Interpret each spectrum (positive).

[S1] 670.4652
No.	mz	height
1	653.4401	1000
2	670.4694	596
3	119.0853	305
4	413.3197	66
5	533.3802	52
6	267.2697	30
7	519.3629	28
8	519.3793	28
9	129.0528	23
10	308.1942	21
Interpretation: C40H64NO7+; most likely C40H60O7 as [M+NH4]+. No structure assigned. (p = 0.79). Retention time: 325 s.
Structure candidates for C40H60O7 [M+NH4]+, most likely first: CCCCCCCCCCCCCCCCCC(=O)OCC(O)C1OC(c2ccc(C)cc2)OC2COC(c3ccc(C)cc3)OC21: 0.30; CCCCCCCCCCCCCCCCCC(=O)OCC(O)C1OC(c2ccc(C)c(C)c2)OC2COC(c3ccccc3)OC21 (in silico): 0.03; CCCCCCCCCCCCCCCC(=O)OCC(O)C1OC(c2ccc(CC)cc2)OC2COC(c3ccc(CC)cc3)OC21 (in silico): 0.03; other: 0.64
Assigned peaks: 670.4694 C40H64NO7+ (precursor); 653.4401 C40H61O7+ (loss of NH3); 533.3802 C32H53O6+; 119.0853 C9H11+

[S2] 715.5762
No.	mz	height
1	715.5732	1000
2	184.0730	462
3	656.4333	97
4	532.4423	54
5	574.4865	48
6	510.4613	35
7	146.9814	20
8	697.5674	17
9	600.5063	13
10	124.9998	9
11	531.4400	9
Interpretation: Probably SM 35:2;O2, C40H79N2O6P, as [M+H]+. (p = 0.84). Retention time: 338 s.
Assigned peaks: 715.5732 C40H80N2O6P+ (precursor); 184.0730 C5H15NO4P+

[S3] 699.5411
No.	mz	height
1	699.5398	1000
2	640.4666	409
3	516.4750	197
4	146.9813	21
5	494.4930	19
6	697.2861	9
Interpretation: C37H77N2NaO6P+; most likely C37H77N2O6P as [M+Na]+. No structure assigned. (p = 0.96). Retention time: 327 s.
Assigned peaks: 699.5398 C37H77N2NaO6P+ (precursor); 640.4666 C34H68NNaO6P+ (loss of C3H9N); 494.4930 C32H64NO2+; 146.9813 C2H5NaO4P+

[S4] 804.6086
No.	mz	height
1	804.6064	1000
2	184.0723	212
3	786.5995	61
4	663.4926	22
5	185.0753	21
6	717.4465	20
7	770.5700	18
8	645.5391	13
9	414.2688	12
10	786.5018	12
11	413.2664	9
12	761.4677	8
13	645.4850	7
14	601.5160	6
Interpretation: Tentatively the lipid PC 36:1;O (C44H86NO9P, [M+H]+). This scan alone may not settle the call. (p = 0.63). Retention time: 324 s.
Assigned peaks: 804.6064 C44H87NO9P+ (precursor); 786.5995 C44H85NO8P+ (loss of H2O); 770.5700 C43H81NO8P+ (loss of CH6O); 663.4926 C36H72O8P+; 645.5391 C41H74O3P+; 184.0723 C5H15NO4P+

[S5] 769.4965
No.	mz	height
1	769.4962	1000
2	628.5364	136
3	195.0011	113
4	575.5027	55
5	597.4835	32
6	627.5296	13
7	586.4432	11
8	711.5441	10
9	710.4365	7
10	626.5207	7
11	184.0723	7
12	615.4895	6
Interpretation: Ion formula probably C40H75NaO10P+. Retention time: 323 s.
Assigned peaks: 769.4962 C40H75NaO10P+ (precursor); 627.5296 C39H72NaO4+

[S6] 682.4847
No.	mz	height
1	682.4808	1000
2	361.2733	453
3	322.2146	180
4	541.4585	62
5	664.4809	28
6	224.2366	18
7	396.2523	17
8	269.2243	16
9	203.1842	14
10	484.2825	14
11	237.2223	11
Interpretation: Ion formula probably C38H69NO7P+. Retention time: 345 s.
Assigned peaks: 682.4808 C38H69NO7P+ (precursor); 541.4585 C36H61O3+; 361.2733 C23H37O3+

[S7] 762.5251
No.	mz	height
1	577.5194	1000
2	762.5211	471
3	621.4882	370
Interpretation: C40H77NO10P+; most likely C40H76NO10P as [M+H]+. No structure assigned. Likely class: Glycerophospholipids. (p = 0.91). Retention time: 349 s.
Assigned peaks: 762.5211 C40H77NO10P+ (precursor); 577.5194 C37H69O4+

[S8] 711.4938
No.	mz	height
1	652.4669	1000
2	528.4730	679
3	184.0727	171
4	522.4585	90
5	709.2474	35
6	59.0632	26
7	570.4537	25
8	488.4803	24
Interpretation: Ion formula probably C42H67N2O7+. This ion alone may not settle the call. (p = 0.83). Retention time: 326 s.
Assigned peaks: 652.4669 C41H64O6+•; 184.0727 C9H12O4+•

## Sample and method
Organism or sample type: Homo sapiens
Sample: dose: 200 uM; material: cells; method: QTOF positive mode; strain: Huh7 Lok cell line; genotype: empty vector; treatment: oleic acid; medium: delipidated serum DMEM; time: 24 h
Title: Metabolomics Workbench ST000685 - GNPS - Lipidomics analysis for human liver cell lines
